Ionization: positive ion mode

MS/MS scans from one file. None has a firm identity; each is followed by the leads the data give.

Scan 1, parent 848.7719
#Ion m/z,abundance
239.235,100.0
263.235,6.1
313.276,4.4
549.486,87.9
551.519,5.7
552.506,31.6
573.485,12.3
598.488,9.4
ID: Composition C53H102NO6+; not identified further.

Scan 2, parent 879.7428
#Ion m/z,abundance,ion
247.242,9.9,C18H31+
263.236,18.8,C18H31O+
575.506,96.4,C37H67O4+
577.520,79.6,C37H69O4+
597.484,35.4,
600.506,14.9,
879.744,100.0,C57H99O6+ precursor
ID: Likely formula C57H98O6 ([M+H]+, ion C57H99O6+). Class: Glycerolipids. (p = 0.82)

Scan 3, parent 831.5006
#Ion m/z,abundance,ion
283.019,61.9,C6H13NaO9P+
284.019,7.1,
549.490,100.0,C35H65O4+
ID: Likely formula C41H77O13P ([M+Na]+, ion C41H77NaO13P+). Class: Glycerophospholipids. (p = 0.82)

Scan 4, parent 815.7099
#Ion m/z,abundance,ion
537.488,100.0,C34H65O4+
559.466,4.7,
565.519,18.9,C36H69O4+
815.710,54.9,C52H95O6+ precursor
ID: Best ion formula, uncertain: C52H95O6+.

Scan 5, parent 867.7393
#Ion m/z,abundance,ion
563.495,15.3,
563.506,5.9,C36H67O4+
565.513,14.6,
573.489,12.7,C37H65O4+
575.501,100.0,
589.518,29.0,
ID: Likely formula C54H100O6 ([M+Na]+, ion C54H100NaO6+). (p = 0.74)

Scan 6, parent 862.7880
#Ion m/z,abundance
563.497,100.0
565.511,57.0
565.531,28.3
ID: Best ion formula, uncertain: C54H104NO6+. Some main peaks are unassigned, so the spectrum may be mixed.

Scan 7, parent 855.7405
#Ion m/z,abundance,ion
265.255,3.2,
549.485,10.4,C35H65O4+
550.501,1.1,
573.493,0.9,
577.540,3.7,
579.543,1.1,
599.506,14.2,C39H67O4+
600.517,0.6,
855.741,100.0,C55H99O6+ precursor
ID: Likely formula C55H98O6 ([M+H]+, ion C55H99O6+). (p = 0.82)

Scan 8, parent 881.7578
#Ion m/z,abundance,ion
247.242,5.6,C18H31+
265.254,16.5,C18H33O+
575.504,11.4,C37H67O4+
577.521,100.0,C37H69O4+
599.500,12.5,
881.758,44.9,C57H101O6+ precursor
ID: Best ion formula, uncertain: C57H101O6+.

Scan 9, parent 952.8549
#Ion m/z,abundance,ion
267.267,11.3,C18H35O+
339.293,27.0,C24H37N+•
377.303,21.8,
651.554,100.0,C40H75O6+
652.544,13.7,
679.587,9.7,C42H79O6+
882.758,4.4,
942.839,14.1,
ID: Best ion formula, uncertain: C58H114NO8+. (p = 0.51)

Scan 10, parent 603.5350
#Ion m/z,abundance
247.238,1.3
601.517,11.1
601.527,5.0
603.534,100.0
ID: Composition C39H71O4+; not identified further.

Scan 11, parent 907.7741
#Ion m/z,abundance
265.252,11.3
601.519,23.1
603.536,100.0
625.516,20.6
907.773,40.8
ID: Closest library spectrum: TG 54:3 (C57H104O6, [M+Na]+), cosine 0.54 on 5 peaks; too weak to name it. Formula: undetermined.

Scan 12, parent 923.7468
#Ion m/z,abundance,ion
603.553,78.9,C36H75O6+
632.560,100.0,
830.717,4.1,
856.750,57.1,C55H100O6+•
883.762,19.8,
ID: Best ion formula, uncertain: C57H104KO6+. (p = 0.53)

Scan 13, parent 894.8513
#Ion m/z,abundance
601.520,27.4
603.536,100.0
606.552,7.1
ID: Best ion formula, uncertain: C56H112NO6+. Some main peaks are unassigned, so the spectrum may be mixed.

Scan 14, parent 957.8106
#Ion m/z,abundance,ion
377.306,1.9,C24H41O3+
651.554,3.8,C40H75O6+
943.823,1.2,
957.811,100.0,C60H109O8+ precursor
ID: Likely formula C60H108O8 ([M+H]+, ion C60H109O8+). (p = 0.84).
Chance of each structure for C60H108O8 [M+H]+: Anhydrosorbitol trioleate, CCCCCCCCC=CCCCCCCCC(=O)OCC(OC(=O)CCCCCCCC=CCCCCCCCC)C1OCC(O)C1OC(=O)CCCCCCCC=CCCCCCCCC 0.48 | CCCCCCCCC=CCCCCCCCC(=O)OC(CO)C1OCC(OC(=O)CCCCCCCC=CCCCCCCCC)C1OC(=O)CCCCCCCC=CCCCCCCCC 0.04 | none of these 0.48

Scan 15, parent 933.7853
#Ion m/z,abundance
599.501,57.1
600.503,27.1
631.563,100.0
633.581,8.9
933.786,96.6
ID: Likely formula C59H106O6 ([M+Na]+, ion C59H106NaO6+). (p = 0.72)

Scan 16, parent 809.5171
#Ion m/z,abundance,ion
265.006,4.3,
283.019,78.7,
284.022,4.7,
549.490,100.0,C35H65O4+
550.493,7.4,
ID: Likely formula C41H77O13P ([M+H]+, ion C41H78O13P+). (p = 0.82)

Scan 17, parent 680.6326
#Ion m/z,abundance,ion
312.288,26.1,C19H38NO2+
369.350,100.0,C27H45+
680.631,52.8,C46H82NO2+ precursor
ID: Best ion formula, uncertain: C46H82NO2+. Class: Steroids and steroid derivatives. (p = 0.82)

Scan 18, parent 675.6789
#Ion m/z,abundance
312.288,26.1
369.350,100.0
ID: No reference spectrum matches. Ranked ion formulas (unconfirmed): C49H87+ (52% of fragment height); C44H87N2O2+ (79% of fragment height).

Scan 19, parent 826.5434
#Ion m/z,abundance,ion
265.006,4.3,
283.019,78.7,
284.022,4.7,
549.490,100.0,C35H65O4+
ID: Best ion formula, uncertain: C41H81NO13P+. Class: Glycerophospholipids. (p = 0.82)
